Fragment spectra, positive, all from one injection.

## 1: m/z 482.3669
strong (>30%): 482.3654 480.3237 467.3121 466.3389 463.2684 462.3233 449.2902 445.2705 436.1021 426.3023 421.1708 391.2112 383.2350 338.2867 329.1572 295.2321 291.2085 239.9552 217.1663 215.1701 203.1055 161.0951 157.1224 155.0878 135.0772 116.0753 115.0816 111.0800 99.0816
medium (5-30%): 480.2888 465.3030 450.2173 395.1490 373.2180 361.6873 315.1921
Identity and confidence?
The ion is C24H52NO8+. A better scan would help confirm this. Much of the strong signal is not assigned to this ion. Retention 5.5 min.

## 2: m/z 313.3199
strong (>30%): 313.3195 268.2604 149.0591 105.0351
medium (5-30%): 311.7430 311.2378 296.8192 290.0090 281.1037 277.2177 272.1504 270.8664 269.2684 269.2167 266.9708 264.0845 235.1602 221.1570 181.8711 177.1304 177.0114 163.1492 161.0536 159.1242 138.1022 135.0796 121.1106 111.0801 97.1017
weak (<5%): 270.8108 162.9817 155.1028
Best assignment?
The ion is C19H41N2O+. A better scan would help confirm this. Much of the strong signal is not assigned to this ion. Retention 5.5 min.

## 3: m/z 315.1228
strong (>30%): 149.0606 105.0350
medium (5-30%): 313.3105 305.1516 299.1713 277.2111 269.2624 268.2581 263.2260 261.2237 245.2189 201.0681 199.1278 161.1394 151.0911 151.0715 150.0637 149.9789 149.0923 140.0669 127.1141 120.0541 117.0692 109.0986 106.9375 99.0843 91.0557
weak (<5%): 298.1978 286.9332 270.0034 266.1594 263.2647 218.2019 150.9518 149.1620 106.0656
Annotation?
[M+H]+ of C18H18O5; best candidate, uncertain: Diethylene glycol dibenzoate, O=C(OCCOCCOC(=O)c1ccccc1)c1ccccc1. Much of the strong signal is not assigned to this ion. Retention 5.6 min.

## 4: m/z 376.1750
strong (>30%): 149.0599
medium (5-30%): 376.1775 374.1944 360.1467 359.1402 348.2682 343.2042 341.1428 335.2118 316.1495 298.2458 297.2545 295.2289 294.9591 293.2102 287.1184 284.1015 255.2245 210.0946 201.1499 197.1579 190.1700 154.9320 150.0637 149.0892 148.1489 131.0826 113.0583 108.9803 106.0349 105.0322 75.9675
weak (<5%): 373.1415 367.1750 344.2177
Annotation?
Ion formula probably C20H26NO6+. Confidence 0.59. Retention 5.6 min.
Assigned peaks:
  105.0322 C7H5O+
  113.0583 C6H9O2+
  149.0599 C9H9O2+
  201.1499 C11H21O3+
  360.1467 C19H22NO6+
  376.1775 C20H26NO6+ (precursor)
Ranked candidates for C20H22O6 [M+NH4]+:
  Triethylene glycol dibenzoate, O=C(OCCOCCOCCOC(=O)c1ccccc1)c1ccccc1 0.30
  none of these 0.70

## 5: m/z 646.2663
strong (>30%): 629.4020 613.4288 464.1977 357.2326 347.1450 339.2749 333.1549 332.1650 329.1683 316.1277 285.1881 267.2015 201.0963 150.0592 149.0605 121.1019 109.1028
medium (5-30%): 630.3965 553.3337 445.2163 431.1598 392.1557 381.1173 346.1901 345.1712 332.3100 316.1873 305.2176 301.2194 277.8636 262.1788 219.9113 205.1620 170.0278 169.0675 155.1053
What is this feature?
[2M+NH4]+ of C18H18O5; best candidate, uncertain: Diethylene glycol dibenzoate, O=C(OCCOCCOC(=O)c1ccccc1)c1ccccc1. Another ion of the same compound would help confirm this. Confidence 0.62. Retention 5.6 min.
Assigned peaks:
  121.1019 C9H13+
  149.0605 C9H9O2+
  155.1053 C9H15O2+
  170.0278 C3H8NO7+
  262.1788 C16H24NO2+
  332.1650 C22H22NO2+
  333.1549 C15H25O8+
  345.1712 C20H25O5+
  347.1450 C26H19O+
  381.1173 C18H21O9+
  392.1557 C16H26NO10+
  445.2163 C32H29O2+

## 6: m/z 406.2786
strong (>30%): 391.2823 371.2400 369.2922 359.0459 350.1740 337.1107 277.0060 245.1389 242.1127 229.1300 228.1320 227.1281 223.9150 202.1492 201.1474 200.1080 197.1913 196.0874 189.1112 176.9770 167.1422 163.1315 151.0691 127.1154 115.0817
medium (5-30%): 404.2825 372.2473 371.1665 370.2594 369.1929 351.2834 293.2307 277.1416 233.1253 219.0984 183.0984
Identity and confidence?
Ion formula probably C20H40NO7+. A better scan would help confirm this. Much of the strong signal is not assigned to this ion. Retention 5.6 min.

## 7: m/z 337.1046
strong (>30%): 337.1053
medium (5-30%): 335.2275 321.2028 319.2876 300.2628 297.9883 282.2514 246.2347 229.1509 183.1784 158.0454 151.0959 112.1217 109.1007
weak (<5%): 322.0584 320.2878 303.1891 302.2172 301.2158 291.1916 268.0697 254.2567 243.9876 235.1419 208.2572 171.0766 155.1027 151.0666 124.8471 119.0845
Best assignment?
The ion is C18H18NaO5+. Another ion of the same compound would help confirm this. Retention 5.6 min.

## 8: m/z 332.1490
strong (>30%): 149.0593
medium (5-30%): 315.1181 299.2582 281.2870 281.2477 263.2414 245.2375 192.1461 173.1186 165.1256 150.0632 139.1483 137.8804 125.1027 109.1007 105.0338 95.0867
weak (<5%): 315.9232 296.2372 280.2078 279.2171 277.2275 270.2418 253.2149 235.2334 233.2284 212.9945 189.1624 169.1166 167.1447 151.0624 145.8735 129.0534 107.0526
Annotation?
Ion formula probably C18H22NO5+. Confidence 0.69. Retention 5.6 min.
Assigned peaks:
  95.0867 C7H11+
  105.0338 C7H5O+
  109.1007 C8H13+
  149.0593 C9H9O2+
  173.1186 C9H17O3+

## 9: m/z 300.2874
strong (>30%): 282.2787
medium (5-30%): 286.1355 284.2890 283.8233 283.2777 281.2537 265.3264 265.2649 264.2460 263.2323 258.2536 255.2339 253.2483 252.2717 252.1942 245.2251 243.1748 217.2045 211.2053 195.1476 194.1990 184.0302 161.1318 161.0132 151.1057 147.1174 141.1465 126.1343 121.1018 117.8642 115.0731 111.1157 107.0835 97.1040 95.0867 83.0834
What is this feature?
Ion formula probably C18H38NO2+. Retention 5.6 min.

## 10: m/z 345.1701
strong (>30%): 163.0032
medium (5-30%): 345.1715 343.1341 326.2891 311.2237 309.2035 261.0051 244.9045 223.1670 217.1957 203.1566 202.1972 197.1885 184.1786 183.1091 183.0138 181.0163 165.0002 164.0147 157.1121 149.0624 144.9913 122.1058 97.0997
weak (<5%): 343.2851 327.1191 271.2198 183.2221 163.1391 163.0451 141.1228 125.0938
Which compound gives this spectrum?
Likely formula C15H30O5S ([M+Na]+, ion C15H30NaO5S+). Another ion of the same compound would help confirm this. Confidence 0.87. Retention 5.7 min.
Assigned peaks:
  97.0997 C7H13+
  125.0938 C6H14NaO+
  149.0624 C6H13O2S+
  181.0163 C5H9O5S+
  197.1885 C13H25O+
  345.1715 C15H30NaO5S+ (precursor)

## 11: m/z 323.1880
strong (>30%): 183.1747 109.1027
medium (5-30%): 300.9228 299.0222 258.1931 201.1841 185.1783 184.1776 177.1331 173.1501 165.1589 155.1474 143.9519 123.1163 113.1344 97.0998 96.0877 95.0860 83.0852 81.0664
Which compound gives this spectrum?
Fragments with one fitting formula: 97.0998 C7H13+, 95.0860 C7H11+, 83.0852 C6H11+. Retention 5.7 min.

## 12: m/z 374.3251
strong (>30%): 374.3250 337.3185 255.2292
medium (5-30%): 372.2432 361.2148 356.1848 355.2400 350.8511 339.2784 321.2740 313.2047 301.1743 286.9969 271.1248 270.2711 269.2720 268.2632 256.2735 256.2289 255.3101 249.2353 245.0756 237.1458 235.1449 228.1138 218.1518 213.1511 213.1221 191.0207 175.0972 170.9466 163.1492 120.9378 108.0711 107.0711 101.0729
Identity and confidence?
Ion formula probably C21H44NO4+. A better scan would help confirm this. Much of the strong signal is not assigned to this ion. Retention 5.7 min.

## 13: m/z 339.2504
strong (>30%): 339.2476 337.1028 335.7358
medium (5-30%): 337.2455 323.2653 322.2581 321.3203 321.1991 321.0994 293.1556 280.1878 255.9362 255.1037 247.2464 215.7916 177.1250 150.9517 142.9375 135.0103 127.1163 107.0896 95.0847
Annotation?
Ion formula probably C18H36NaO4+. Another ion of the same compound would help confirm this. Much of the strong signal is not assigned to this ion. Retention 5.8 min.

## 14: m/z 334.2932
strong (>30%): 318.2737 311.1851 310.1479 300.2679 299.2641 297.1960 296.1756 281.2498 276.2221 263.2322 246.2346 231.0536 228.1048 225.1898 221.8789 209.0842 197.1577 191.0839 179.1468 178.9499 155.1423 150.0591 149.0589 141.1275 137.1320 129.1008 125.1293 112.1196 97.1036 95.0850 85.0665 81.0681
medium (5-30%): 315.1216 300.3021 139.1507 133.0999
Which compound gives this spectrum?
Ion formula probably C18H40NO4+. A better scan would help confirm this. Much of the strong signal is not assigned to this ion. Retention 5.8 min.

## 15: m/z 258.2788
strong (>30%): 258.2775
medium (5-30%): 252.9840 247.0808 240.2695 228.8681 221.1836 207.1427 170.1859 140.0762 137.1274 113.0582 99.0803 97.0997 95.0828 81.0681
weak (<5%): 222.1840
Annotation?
Ion formula probably C16H36NO+. Retention 5.8 min.

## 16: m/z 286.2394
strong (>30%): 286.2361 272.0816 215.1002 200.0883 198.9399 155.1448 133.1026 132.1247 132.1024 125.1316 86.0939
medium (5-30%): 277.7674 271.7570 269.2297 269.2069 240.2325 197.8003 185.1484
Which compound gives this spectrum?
Ion formula probably C16H32NO3+. Much of the strong signal is not assigned to this ion. Retention 5.9 min.

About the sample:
Source: Homo sapiens
MS platform: maXis
Study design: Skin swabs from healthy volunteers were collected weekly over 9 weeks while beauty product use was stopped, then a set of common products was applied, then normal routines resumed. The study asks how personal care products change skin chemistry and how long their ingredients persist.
Material: skin swab, Arm
Method: C18 positive ESI, maXis Q-TOF
Clinical group: healthy
Treatment: common beauty products applied
Time: week 5.5
Data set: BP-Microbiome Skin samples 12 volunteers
